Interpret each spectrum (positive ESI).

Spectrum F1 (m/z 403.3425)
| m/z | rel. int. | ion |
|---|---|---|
| 83.084 | 4 |  |
| 101.057 | 4 |  |
| 385.330 | 100 | C23H45O4+ loss of H2O |
| 386.342 | 7 |  |
| 403.340 | 22 | C23H47O5+ (precursor) |
ID: Likely formula C23H46O5 ([M+H]+, ion C23H47O5+). This scan alone may not settle the call. RT 207 s.
Chance of each structure for C23H46O5 [M+H]+: [3-hydroxy-2,2-bis(hydroxymethyl)propyl] octadecanoate, CCCCCCCCCCCCCCCCCC(=O)OCC(CO)(CO)CO, p=0.13 | CC(CCC(C(=O)OCC(CO)(CO)CO)C(C)CC(C)(C)C)CC(C)(C)C, p=0.03 | none of these, p=0.84

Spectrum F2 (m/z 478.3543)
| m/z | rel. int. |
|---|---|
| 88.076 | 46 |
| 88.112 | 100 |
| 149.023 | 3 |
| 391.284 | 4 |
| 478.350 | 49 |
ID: Candidate ion formulas, none certain: C28H48NO5+ (88% of fragment height). Low-mass fragments fit 88.112 C5H14N+, 88.076 C4H10NO+. RT 207 s.

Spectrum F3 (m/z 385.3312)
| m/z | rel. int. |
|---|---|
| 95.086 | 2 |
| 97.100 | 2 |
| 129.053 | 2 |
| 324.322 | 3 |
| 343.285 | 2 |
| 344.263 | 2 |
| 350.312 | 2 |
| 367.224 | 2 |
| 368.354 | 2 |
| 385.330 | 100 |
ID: Tentative composition C23H45O4+. RT 210 s.

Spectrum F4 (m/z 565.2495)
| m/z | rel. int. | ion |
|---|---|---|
| 215.141 | 6 |  |
| 223.050 | 13 |  |
| 271.202 | 2 |  |
| 279.113 | 10 |  |
| 335.176 | 3 |  |
| 453.118 | 11 | C21H27O7P2+ |
| 505.301 | 1 |  |
| 509.182 | 33 | C25H35O7P2+ loss of C4H8 |
| 547.402 | 1 |  |
| 565.247 | 100 | C29H43O7P2+ (precursor) |
ID: Tentative composition C29H43O7P2+. RT 211 s.

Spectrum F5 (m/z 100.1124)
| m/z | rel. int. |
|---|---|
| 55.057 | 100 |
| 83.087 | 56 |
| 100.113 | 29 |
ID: The ion is C6H14N+. Much of the strong signal is not assigned to this ion. RT 212 s.

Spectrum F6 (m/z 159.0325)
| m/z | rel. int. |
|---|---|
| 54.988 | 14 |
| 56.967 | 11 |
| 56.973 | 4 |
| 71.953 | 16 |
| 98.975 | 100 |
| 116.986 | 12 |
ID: Reads as inorganic or metal-containing ion. RT 212 s.

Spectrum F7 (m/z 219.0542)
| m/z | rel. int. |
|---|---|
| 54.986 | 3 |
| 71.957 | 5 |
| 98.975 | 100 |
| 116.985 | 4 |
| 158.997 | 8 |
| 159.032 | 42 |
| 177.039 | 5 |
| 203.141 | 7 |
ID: Reads as metal adduct ion. RT 212 s.

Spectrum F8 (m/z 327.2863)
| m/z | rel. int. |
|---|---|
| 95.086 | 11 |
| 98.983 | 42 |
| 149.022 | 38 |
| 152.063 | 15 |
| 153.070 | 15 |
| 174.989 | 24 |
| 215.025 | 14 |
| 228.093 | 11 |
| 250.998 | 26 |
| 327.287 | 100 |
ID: Low-mass fragments fit 95.086 C7H11+. RT 213 s.

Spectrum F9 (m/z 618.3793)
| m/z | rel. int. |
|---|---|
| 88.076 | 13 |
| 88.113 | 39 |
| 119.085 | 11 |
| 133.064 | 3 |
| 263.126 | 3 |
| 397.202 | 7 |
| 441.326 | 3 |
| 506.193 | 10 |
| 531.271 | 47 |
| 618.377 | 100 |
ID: Low-mass fragments fit 119.085 C9H11+, 88.113 C5H14N+, 88.076 C4H10NO+. RT 214 s.

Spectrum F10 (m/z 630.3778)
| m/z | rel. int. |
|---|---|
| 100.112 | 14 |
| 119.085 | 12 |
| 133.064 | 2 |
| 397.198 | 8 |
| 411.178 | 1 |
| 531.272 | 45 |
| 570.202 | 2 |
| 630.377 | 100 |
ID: Candidate ion formulas, none certain: C32H57NO9P+ (74% of fragment height); C39H52NO6+ (69% of fragment height). Low-mass fragments fit 119.085 C9H11+, 100.112 C6H14N+. RT 216 s.

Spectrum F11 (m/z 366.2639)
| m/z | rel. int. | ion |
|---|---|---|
| 88.076 | 56 | C4H10NO+ |
| 88.112 | 100 | C5H14N+ |
| 366.262 | 6 | C21H36NO4+ (precursor) |
ID: Tentative composition C21H36NO4+. RT 218 s.

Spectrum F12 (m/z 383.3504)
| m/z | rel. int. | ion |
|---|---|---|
| 67.055 | 16 | C5H7+ |
| 109.100 | 100 | C8H13+ |
| 127.112 | 29 | C8H15O+ |
| 288.931 | 11 |  |
| 301.140 | 89 |  |
| 323.226 | 27 |  |
| 341.237 | 10 |  |
| 351.324 | 11 | C23H43O2+ loss of CH4O |
| 365.340 | 16 | C24H45O2+ loss of H2O |
| 383.351 | 88 | C24H47O3+ (precursor) |
ID: Tentative composition C24H47O3+. RT 220 s.
Chance of each structure for C24H46O3 [M+H]+: CCC=CCC(O)CCOC(=O)CCCCCCCCCCCCCCC (in silico), p=0.04 | 4-(oxolan-2-yl)butan-2-yl hexadecanoate, CCCCCCCCCCCCCCCC(=O)OC(C)CCC1CCCO1, p=0.04 | CCCCCCCCCCCCCCCC(=O)OC1CCC(C)OC1(C)C (in silico), p=0.03 | none of these, p=0.89

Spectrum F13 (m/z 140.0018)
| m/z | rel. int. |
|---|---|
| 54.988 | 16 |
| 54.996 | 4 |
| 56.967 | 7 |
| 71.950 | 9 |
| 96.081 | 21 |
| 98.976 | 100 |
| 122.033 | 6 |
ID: Reads as inorganic or metal-containing ion. RT 222 s.

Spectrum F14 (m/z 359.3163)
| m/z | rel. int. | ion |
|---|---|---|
| 57.073 | 9 |  |
| 71.087 | 8 |  |
| 257.968 | 8 |  |
| 267.267 | 25 | C18H35O+ loss of C3H8O3 |
| 285.279 | 6 | C18H37O2+ loss of C3H6O2 |
| 301.140 | 10 |  |
| 341.304 | 100 | C21H41O3+ loss of H2O |
| 341.327 | 6 |  |
| 342.098 | 9 |  |
| 359.315 | 28 | C21H43O4+ (precursor) |
ID: Probably MG 18:0, C21H42O4, as [M+H]+. This scan alone may not settle the call. RT 223 s.

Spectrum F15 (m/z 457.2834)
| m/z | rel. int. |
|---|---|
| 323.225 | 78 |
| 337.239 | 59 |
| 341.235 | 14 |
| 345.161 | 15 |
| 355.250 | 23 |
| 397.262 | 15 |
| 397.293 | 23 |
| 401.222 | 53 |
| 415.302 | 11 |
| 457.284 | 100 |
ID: Losses from the precursor: C4H8 to 401.222, C2H4O2 to 397.262. RT 224 s.

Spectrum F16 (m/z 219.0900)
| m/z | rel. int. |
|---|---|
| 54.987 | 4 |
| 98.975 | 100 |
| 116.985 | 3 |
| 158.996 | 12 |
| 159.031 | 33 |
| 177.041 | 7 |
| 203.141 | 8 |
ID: Reads as metal adduct ion. RT 233 s.

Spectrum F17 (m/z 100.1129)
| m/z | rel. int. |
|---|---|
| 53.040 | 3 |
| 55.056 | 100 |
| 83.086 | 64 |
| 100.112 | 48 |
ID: The ion is C6H14N+. RT 238 s.

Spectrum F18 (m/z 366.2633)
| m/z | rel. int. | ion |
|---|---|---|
| 88.076 | 59 | C4H10NO+ |
| 88.112 | 100 | C5H14N+ |
| 366.265 | 7 | C21H36NO4+ (precursor) |
ID: Tentative composition C21H36NO4+. RT 242 s.

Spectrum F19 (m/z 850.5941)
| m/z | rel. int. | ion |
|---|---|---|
| 184.072 | 17 | C5H15NO4P+ |
| 742.498 | 2 | C40H73NO9P+ |
| 832.581 | 34 | C48H83NO8P+ loss of H2O |
| 850.591 | 100 | C48H85NO9P+ (precursor) |
ID: Probably PC 40:6;O, C48H84NO9P, as [M+H]+. RT 245 s.

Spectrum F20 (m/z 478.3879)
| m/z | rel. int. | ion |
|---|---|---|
| 88.076 | 54 | C4H10NO+ |
| 88.113 | 100 | C5H14N+ |
| 478.388 | 32 | C29H52NO4+ (precursor) |
ID: Tentative composition C29H52NO4+. RT 246 s.

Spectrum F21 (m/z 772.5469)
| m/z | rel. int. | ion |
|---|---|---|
| 184.072 | 39 | C5H15NO4P+ |
| 754.537 | 100 | C42H77NO8P+ loss of H2O |
| 772.546 | 85 | C42H79NO9P+ (precursor) |
ID: Tentatively the lipid PC 34:3;O (C42H78NO9P, [M+H]+). This ion alone may not settle the call. RT 247 s.

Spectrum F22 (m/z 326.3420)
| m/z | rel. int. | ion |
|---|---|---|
| 88.077 | 1 |  |
| 88.113 | 1 |  |
| 98.983 | 2 |  |
| 152.065 | 1 |  |
| 174.992 | 2 |  |
| 215.024 | 1 |  |
| 251.000 | 2 |  |
| 256.262 | 10 | C16H34NO+ loss of C5H10 |
| 309.224 | 1 |  |
| 326.341 | 100 | C21H44NO+ (precursor) |
ID: Likely formula C21H43NO ([M+H]+, ion C21H44NO+). RT 248 s.
Chance of each structure for C21H43NO [M+H]+: amylamine-C16:0, CCCCCCCCCCCCCCCC(=O)NCCCCC, p=0.10 | N-(3-methylbutyl)hexadecanamide, CCCCCCCCCCCCCCCC(=O)NCCC(C)C, p=0.05 | CCCCCCCCCCCCCCCC(=O)NCC(C)CC (in silico), p=0.05 | none of these, p=0.80

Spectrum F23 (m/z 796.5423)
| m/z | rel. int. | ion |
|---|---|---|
| 184.072 | 18 | C5H15NO4P+ |
| 613.478 | 9 |  |
| 737.471 | 13 | C41H70O9P+ loss of C3H9N |
| 778.538 | 60 | C44H77NO8P+ loss of H2O |
| 796.547 | 100 | C44H79NO9P+ (precursor) |
ID: Tentative composition C44H79NO9P+. RT 249 s.

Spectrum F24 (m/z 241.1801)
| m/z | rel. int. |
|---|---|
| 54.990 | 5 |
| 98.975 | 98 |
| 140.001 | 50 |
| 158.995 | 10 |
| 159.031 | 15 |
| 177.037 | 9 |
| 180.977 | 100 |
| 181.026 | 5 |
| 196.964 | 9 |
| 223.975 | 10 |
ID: The ion is C14H25O3+. This ion alone may not settle the call. Much of the strong signal is not assigned to this ion. RT 253 s.

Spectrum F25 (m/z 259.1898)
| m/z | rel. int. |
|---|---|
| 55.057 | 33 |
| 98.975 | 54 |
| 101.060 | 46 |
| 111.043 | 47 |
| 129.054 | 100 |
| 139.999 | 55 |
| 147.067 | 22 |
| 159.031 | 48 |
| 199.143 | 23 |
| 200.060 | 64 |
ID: Likely formula C14H26O4 ([M+H]+, ion C14H27O4+). Much of the strong signal is not assigned to this ion. RT 253 s.

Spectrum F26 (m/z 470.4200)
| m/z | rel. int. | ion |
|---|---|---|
| 83.085 | 9 | C6H11+ |
| 100.112 | 95 | C6H14N+ |
| 403.352 | 5 |  |
| 421.369 | 5 | C27H49O3+ loss of CH7NO |
| 470.419 | 100 | C28H56NO4+ (precursor) |
ID: The ion is C28H56NO4+. This scan alone may not settle the call. RT 254 s.

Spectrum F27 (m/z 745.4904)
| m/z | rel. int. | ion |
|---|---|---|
| 163.110 | 5 |  |
| 219.173 | 100 | C15H23O+ |
| 728.461 | 16 | C44H62N3O6+ loss of NH3 |
| 745.489 | 87 | C44H65N4O6+ (precursor) |
ID: Tentatively CC(C)(C)c1cc(Cn2c(=O)n(Cc3cc(C(C)(C)C)c(O)c(C(C)(C)C)c3)c(=O)n(Cc3cc(C(C)(C)C)c(O)c(C(C)(C)C)c3)c2=O)ccc1O (C44H61N3O6, [M+NH4]+). Likely class: Benzene and substituted derivatives. RT 254 s.
Chance of each structure for C44H61N3O6 [M+NH4]+: CC(C)(C)c1cc(Cn2c(=O)n(Cc3cc(C(C)(C)C)c(O)c(C(C)(C)C)c3)c(=O)n(Cc3cc(C(C)(C)C)c(O)c(C(C)(C)C)c3)c2=O)ccc1O, p=0.67 | none of these, p=0.33

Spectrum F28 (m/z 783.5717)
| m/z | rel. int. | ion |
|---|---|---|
| 184.072 | 5 |  |
| 219.171 | 4 | C13H24NaO+ |
| 393.296 | 86 |  |
| 413.265 | 39 |  |
| 600.480 | 3 |  |
| 724.507 | 3 |  |
| 727.359 | 3 |  |
| 783.569 | 100 | C46H80NaO8+ (precursor) |
ID: Likely formula C46H80O8 ([M+Na]+, ion C46H80NaO8+). RT 254 s.

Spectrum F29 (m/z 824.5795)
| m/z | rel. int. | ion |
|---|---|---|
| 184.072 | 20 | C5H15NO4P+ |
| 674.436 | 5 | C35H65NO9P+ |
| 806.566 | 34 | C46H81NO8P+ loss of H2O |
| 824.578 | 100 | C46H83NO9P+ (precursor) |
ID: Tentative composition C46H83NO9P+. RT 255 s.

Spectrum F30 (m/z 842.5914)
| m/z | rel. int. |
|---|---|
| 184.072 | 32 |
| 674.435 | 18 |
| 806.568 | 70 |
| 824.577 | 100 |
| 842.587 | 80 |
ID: Losses from the precursor: H2O to 824.577, 2 H2O to 806.568. RT 255 s.

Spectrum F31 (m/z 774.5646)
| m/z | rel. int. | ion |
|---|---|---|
| 184.072 | 29 | C5H15NO4P+ |
| 756.553 | 100 | C42H79NO8P+ loss of H2O |
| 774.564 | 48 | C42H81NO9P+ (precursor) |
ID: Probably PC 34:2;O, C42H80NO9P, as [M+H]+. RT 269 s.

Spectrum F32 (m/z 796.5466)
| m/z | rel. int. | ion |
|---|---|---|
| 184.072 | 4 |  |
| 613.479 | 16 |  |
| 737.472 | 21 | C39H71NaO9P+ loss of C3H9N |
| 778.536 | 11 | C42H78NNaO8P+ loss of H2O |
| 796.545 | 100 | C42H80NNaO9P+ (precursor) |
ID: Tentatively the lipid PC 34:2;O (C42H80NO9P, [M+Na]+). This ion alone may not settle the call. RT 270 s.

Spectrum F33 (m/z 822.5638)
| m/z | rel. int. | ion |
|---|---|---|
| 184.072 | 28 | C5H15NO4P+ |
| 639.491 | 4 |  |
| 763.484 | 6 | C43H72O9P+ loss of C3H9N |
| 804.552 | 89 | C46H79NO8P+ loss of H2O |
| 822.561 | 100 | C46H81NO9P+ (precursor) |
ID: Probably PC 38:6;O, C46H80NO9P, as [M+H]+. RT 270 s.

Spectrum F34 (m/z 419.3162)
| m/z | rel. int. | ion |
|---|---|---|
| 57.070 | 19 | C4H9+ |
| 71.086 | 16 | C5H11+ |
| 127.148 | 22 | C9H19+ |
| 147.115 | 12 | C11H15+ |
| 149.022 | 98 | C8H5O3+ |
| 275.164 | 36 | C17H23O3+ |
| 293.177 | 24 |  |
| 342.177 | 19 |  |
| 363.101 | 11 |  |
| 419.311 | 100 | C26H43O4+ (precursor) |
ID: [M+H]+ of C26H42O4; probably Diisononyl phthalate, CC(C)CCCCCCOC(=O)c1ccccc1C(=O)OCCCCCCC(C)C or a near isomer. Likely class: Benzene and substituted derivatives. RT 274 s.
Chance of each structure for C26H42O4 [M+H]+: Diisononyl phthalate, CC(C)CCCCCCOC(=O)c1ccccc1C(=O)OCCCCCCC(C)C, p=0.73 | Bis(3,5,5-trimethylhexyl) phthalate, CC(CCOC(=O)c1ccccc1C(=O)OCCC(C)CC(C)(C)C)CC(C)(C)C, p=0.08 | none of these, p=0.19

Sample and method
Sample origin: Ovis aries
Study design: Pregnant sheep were exposed to three doses of bisphenol A (BPA) during gestation, and plasma lipid profiles were compared with untreated controls. The aim is to test whether gestational BPA exposure alters circulating free fatty acids and causes dyslipidemia.
Run details: dose: high; treatment: gestational BPA; material: plasma
Title: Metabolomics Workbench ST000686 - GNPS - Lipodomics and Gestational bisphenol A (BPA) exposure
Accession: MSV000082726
